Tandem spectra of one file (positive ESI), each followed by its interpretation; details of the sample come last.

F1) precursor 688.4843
87.0446 100 C4H7O2+
73.0290 38 C3H5O2+
59.0499 33 C3H7O+
131.0704 25 C6H11O3+
117.0548 7 C5H9O3+
117.0912 7 C6H13O2+
89.0603 6 C4H9O2+
113.0600 5 C6H9O2+
127.0756 5 C7H11O2+
57.0342 4 C3H5O+
145.0861 4 C7H13O3+
Assignment: Ion C33H70NO13+, likely [M+NH4]+ of C33H66O13; structure open. RT = 509 s.
Ranked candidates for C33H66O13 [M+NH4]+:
CC(O)COC(C)COC(C)COC(C)COC(C)COC(C)COC(C)COC(C)COC(C)COC(C)COCCC(=O)O (0.16)
CCCCCCCCOCCOCCOCCOCCOCCOCCOCCOCCOCCOCCOCCC(=O)OCC (0.13)
CCCCCCOCCOCCOCCOCCOCCOCCOCCOCCOCCOCCOCCC(=O)OC(C)(C)C (0.07)
CCCCCCCCCCOCCOCCOCCOCCOCCOCCOCCOCCOCCOCCOCCC(=O)O (0.05)
something else (0.59)

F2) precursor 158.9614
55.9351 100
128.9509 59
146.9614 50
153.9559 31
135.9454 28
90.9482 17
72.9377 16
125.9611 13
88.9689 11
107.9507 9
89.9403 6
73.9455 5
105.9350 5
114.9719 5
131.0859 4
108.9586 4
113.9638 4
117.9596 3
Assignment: Reads as inorganic or metal-containing ion. RT = 509 s

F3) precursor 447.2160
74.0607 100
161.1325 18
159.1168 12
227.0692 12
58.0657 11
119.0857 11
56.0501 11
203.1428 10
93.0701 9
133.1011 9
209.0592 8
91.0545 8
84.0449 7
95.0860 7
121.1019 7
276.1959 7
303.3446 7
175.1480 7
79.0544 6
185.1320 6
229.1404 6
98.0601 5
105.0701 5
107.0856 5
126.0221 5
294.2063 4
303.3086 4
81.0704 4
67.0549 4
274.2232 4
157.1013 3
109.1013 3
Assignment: Low-mass fragments fit 161.1325 C12H17+, 159.1168 C12H15+, 133.1011 C10H13+, 119.0857 C9H11+, 107.0856 C8H11+, 105.0701 C8H9+, 98.0601 C5H8NO+, 95.0860 C7H11+, 93.0701 C7H9+, 91.0545 C7H7+, 84.0449 C4H6NO+, 79.0544 C6H7+. Formula: undetermined. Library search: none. RT = 510 s

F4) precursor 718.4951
59.0498 100 C3H7O+
117.0548 42 C5H9O3+
103.0391 10 C4H7O3+
117.0911 10 C6H13O2+
74.0972 5
126.8776 3
284.2003 3
Assignment: Best ion formula, uncertain: C34H72NO14+. RT = 510 s

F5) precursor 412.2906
101.0964 100 C6H13O+
89.0602 84 C4H9O2+
73.0290 50 C3H5O2+
57.0706 49 C4H9+
207.1589 39 C10H23O4+
145.1224 35 C8H17O2+
55.0550 32 C4H7+
217.9879 32
74.0971 27
189.1475 26
133.0852 24 C6H13O3+
277.1637 20
109.0647 19 C7H9O+
83.0858 19 C6H11+
151.0959 18 C6H15O4+
73.0651 16 C4H9O+
115.0388 16 C5H7O3+
117.0546 13 C5H9O3+
88.0397 12
259.1540 12
89.0660 11
303.3243 7
59.0497 7 C3H7O+
99.0441 7 C5H7O2+
87.0441 7 C4H7O2+
89.9182 6
Assignment: Best ion formula, uncertain: C19H42NO8+. RT = 512 s

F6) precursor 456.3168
89.0602 100 C4H9O2+
145.1223 42 C8H17O2+
101.0965 41 C6H13O+
57.0706 28 C4H9+
74.0968 23
73.0289 23 C3H5O2+
189.1486 17 C10H21O3+
133.0853 12 C6H13O3+
55.0549 12 C4H7+
59.0499 11 C3H7O+
109.0650 10 C7H9O+
83.0861 9 C6H11+
117.0547 8 C5H9O3+
117.0914 8 C6H13O2+
86.9165 7
152.1428 6 C10H18N+
398.9500 6
Assignment: Best ion formula, uncertain: C21H46NO9+. RT = 512 s

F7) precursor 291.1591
173.0597 100 C11H9O2+
145.0645 39 C10H9O+
117.0701 32 C9H9+
217.0858 16 C13H13O3+
129.0706 7 C10H9+
149.0964 7 C10H13O+
131.0486 6 C9H7O+
81.0701 6 C6H9+
175.1126 6 C12H15O+
143.0857 5 C11H11+
109.1009 5 C8H13+
83.0862 4 C6H11+
59.0499 4 C3H7O+
121.0647 4 C8H9O+
105.0702 4 C8H9+
103.0546 4 C8H7+
95.0857 4
50.0631 3
52.9320 3
Assignment: Ion C17H23O4+, likely [M+H]+ of C17H22O4; structure open. RT = 513 s

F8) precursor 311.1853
209.1172 100 C12H17O3+
237.1121 47 C13H17O4+
57.0706 15 C4H9+
153.0546 12 C8H9O3+
191.1072 7 C12H15O2+
111.0442 7 C6H7O2+
218.0346 5
181.1221 4
181.0487 4
255.1227 3
Assignment: Ion C17H27O5+, likely [M+H]+ of C17H26O5; structure open. RT = 515 s

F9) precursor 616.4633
59.0499 100 C3H7O+
117.0910 21 C6H13O2+
74.0969 13
57.0341 8 C3H5O+
303.3294 7
115.0751 4 C6H11O2+
175.1322 4 C9H19O3+
89.0601 4
57.0707 4
Assignment: [M+NH4]+ of C30H62O11; best candidate, uncertain: PPG (10), CC(O)COC(C)COC(C)COC(C)COC(C)COC(C)COC(C)COC(C)COC(C)COC(C)CO. Likely class: Organooxygen compounds. RT = 515 s.
Ranked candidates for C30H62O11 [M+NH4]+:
PPG (10), CC(O)COC(C)COC(C)COC(C)COC(C)COC(C)COC(C)COC(C)COC(C)COC(C)CO (0.58)
CC(O)COC(C)COC(C)COC(C)COC(C)COCC(C)OCC(C)OCC(C)OCC(C)OCC(C)O (0.09)
something else (0.33)

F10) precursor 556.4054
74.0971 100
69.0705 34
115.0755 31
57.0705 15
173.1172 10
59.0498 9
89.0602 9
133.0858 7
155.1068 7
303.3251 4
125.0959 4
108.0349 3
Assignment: Low-mass fragments fit 173.1172 C9H17O3+, 155.1068 C9H15O2+, 133.0858 C6H13O3+, 115.0755 C6H11O2+, 89.0602 C4H9O2+. Formula: undetermined. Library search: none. RT = 515 s

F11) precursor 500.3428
101.0965 100 C6H13O+
89.0602 88 C4H9O2+
189.1485 44 C10H21O3+
73.0290 42 C3H5O2+
57.0706 39 C4H9+
145.1223 31 C8H17O2+
55.0549 31 C4H7+
277.1646 30
207.1592 27 C10H23O4+
109.0651 25 C7H9O+
259.1541 22 C13H23O5+
83.0861 19 C6H11+
133.0860 17 C6H13O3+
73.0654 15 C4H9O+
151.0964 11 C6H15O4+
88.0398 8
99.0445 8 C5H7O2+
187.0964 8 C9H15O4+
117.0911 8 C6H13O2+
117.0547 7 C5H9O3+
87.0445 7 C4H7O2+
161.0809 7 C7H13O4+
59.0499 5 C3H7O+
115.0392 4 C5H7O3+
81.0341 4
Assignment: Ion C23H50NO10+, likely [M+NH4]+ of C23H46O10; structure open. RT = 516 s

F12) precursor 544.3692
89.0602 100 C4H9O2+
101.0965 43 C6H13O+
145.1224 38 C8H17O2+
57.0706 26 C4H9+
73.0290 20 C3H5O2+
251.1852 20 C12H27O5+
55.0549 14 C4H7+
133.0859 13 C6H13O3+
189.1485 12 C10H21O3+
109.0649 10 C7H9O+
321.1906 9
73.0654 8 C4H9O+
83.0860 8 C6H11+
117.0911 7 C6H13O2+
231.1226 6 C11H19O5+
303.1810 6
87.0447 6 C4H7O2+
99.0443 5 C5H7O2+
207.1594 5 C10H23O4+
177.1117 4 C8H17O4+
195.1226 4
59.0498 4
259.1530 3
74.0969 3
277.1642 3
151.0963 3
Assignment: Ion C25H54NO11+, likely [M+NH4]+ of C25H50O11; structure open. RT = 516 s

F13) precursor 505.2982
229.1412 100 C10H22NaO4+
255.1569 16 C12H24NaO4+
74.0969 4
Assignment: Ion C23H46NaO10+, likely [M+Na]+ of C23H46O10; structure open. This ion alone may not settle the call. RT = 516 s

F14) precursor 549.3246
273.1670 100 C12H26NaO5+
217.9147 36
229.1410 24 C10H22NaO4+
299.1831 11 C14H28NaO5+
74.0971 11
303.3270 11
420.6506 6
545.5175 6
191.9217 5
89.9258 5
Assignment: Ion C25H50NaO11+, likely [M+Na]+ of C25H50O11; structure open. This ion alone may not settle the call. RT = 516 s

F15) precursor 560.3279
89.0602 100 C4H9O2+
145.1225 42 C8H17O2+
57.0706 23 C4H9+
74.0970 15
103.0394 14 C4H7O3+
101.0961 10 C6H13O+
207.1589 9 C10H23O4+
87.0445 7 C4H7O2+
133.0861 6 C6H13O3+
151.0963 6 C6H15O4+
73.0288 6 C3H5O2+
73.0652 5 C4H9O+
55.0547 3
Assignment: Ion C24H50NO13+, likely [M+NH4]+ of C24H46O13; structure open. RT = 516 s

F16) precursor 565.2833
229.1412 100 C10H22NaO4+
257.1360 60 C11H22NaO5+
211.1305 36 C10H20NaO3+
303.1402 34
74.0971 8
241.1415 7 C11H22NaO4+
226.0263 4
537.1296 4
183.0982 4
410.2181 3
77.0855 3
Assignment: Ion C24H46NaO13+, likely [M+Na]+ of C24H46O13; structure open. This ion alone may not settle the call. RT = 517 s

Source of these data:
Source given for the study: environmental samples
MS platform: Q Exactive HF
Preparation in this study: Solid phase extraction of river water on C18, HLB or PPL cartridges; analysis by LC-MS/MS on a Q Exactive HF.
Study design: Comparison of three solid phase extraction sorbents (C18, HLB, PPL) for extracting dissolved organic matter from river water for non-targeted LC-MS/MS. Two water types (RH2O and aH2O) were extracted with each sorbent, alongside blanks and a QC mix.
Run details: material: river water dissolved organic matter; extract: PPL solid phase extraction
Study: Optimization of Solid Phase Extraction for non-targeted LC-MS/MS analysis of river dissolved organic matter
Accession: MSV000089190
